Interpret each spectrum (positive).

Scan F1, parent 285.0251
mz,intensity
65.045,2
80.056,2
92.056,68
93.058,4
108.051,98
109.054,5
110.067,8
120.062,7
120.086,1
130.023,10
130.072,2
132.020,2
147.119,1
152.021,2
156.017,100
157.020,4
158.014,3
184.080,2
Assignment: Best ion formula, uncertain: C10H10ClN4O2S+. A better scan would help confirm this. Much of the strong signal is not assigned to this ion. It comes off at 210 s.

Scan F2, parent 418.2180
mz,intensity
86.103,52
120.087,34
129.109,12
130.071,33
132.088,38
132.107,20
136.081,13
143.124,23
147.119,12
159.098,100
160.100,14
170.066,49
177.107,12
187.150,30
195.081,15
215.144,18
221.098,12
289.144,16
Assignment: Unknown. It comes off at 212 s.

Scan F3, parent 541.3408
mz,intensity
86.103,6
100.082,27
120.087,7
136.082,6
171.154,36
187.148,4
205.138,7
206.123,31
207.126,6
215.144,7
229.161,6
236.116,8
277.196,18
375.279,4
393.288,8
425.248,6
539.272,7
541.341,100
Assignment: Best ion formula, uncertain: C30H45N4O5+. A better scan would help confirm this. It comes off at 213 s.

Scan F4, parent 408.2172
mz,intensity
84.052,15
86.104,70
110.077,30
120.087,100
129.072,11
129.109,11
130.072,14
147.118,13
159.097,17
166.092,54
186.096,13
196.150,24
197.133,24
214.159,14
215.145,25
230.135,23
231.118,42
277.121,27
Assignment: Best ion formula, uncertain: C20H30N3O6+. It comes off at 214 s.

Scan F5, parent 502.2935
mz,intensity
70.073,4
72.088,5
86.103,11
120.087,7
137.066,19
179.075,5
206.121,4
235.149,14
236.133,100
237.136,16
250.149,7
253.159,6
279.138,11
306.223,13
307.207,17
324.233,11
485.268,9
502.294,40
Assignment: Best ion formula, uncertain: C27H40N3O6+. It comes off at 214 s.
Candidates for C27H39N3O6 [M+H]+, with the chance of each: COc1cc(CCC(=O)NCCCN(CCCCN)C(=O)CCc2ccc(O)c(OC)c2)ccc1O (in silico): 0.09 | COc1cc(CCC(=O)NCCCCNCCCNC(=O)CCc2ccc(O)c(OC)c2)ccc1O (in silico): 0.04 | none of these: 0.87
Peak formulas, by exact mass: 235.149 = C18H19+ | 253.159 = C18H21O+ | 279.138 = C19H19O2+ | 306.223 = C22H28N+ | 307.207 = C22H27O+ | 485.268 = C27H37N2O6+ (NH3 lost) | 502.294 = C27H40N3O6+ precursor

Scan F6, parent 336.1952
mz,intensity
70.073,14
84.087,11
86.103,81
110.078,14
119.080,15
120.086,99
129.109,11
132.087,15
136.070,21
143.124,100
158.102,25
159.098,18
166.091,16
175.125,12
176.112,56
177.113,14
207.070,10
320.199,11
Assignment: Best ion formula, uncertain: C17H26N3O4+. A better scan would help confirm this. Much of the strong signal is not assigned to this ion. It comes off at 215 s.

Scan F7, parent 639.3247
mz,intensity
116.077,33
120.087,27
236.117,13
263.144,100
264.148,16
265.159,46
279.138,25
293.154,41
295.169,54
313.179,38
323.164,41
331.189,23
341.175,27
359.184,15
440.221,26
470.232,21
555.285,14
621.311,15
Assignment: Best ion formula, uncertain: C30H47N4O11+. It comes off at 215 s.
Candidates for C30H46N4O11 [M+H]+, with the chance of each: CC(C)CC(NC(=O)C(NCC(=O)C(O)C(O)C(O)CO)C(C)O)C(=O)NC(Cc1ccccc1)C(=O)N1CCCC1C(=O)O (in silico): 0.14 | none of these: 0.86
Peak formulas, by exact mass: 263.144 = C19H19O+ | 265.159 = C19H21O+ | 331.189 = C15H27N2O6+ | 621.311 = C30H45N4O10+ (H2O lost)

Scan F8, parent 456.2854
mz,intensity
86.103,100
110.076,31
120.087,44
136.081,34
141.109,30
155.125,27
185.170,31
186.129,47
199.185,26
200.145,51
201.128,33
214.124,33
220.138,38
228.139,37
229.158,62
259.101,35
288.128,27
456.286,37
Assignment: Best ion formula, uncertain: C21H38N5O6+. A better scan would help confirm this. It comes off at 215 s.

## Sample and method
Organism: Mus musculus
MS platform: impact
Preparation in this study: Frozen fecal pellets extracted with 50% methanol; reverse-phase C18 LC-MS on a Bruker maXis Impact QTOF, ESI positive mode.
Treatment: uninfected control
Health: healthy
Method: LC-MS C18 positive ESI, maXis Impact
Latitude and longitude as deposited: 32.84 N, 117.26 W
Time: day 10 post-infection
Material: feces
Extract: 50% methanol
Infection phase: post
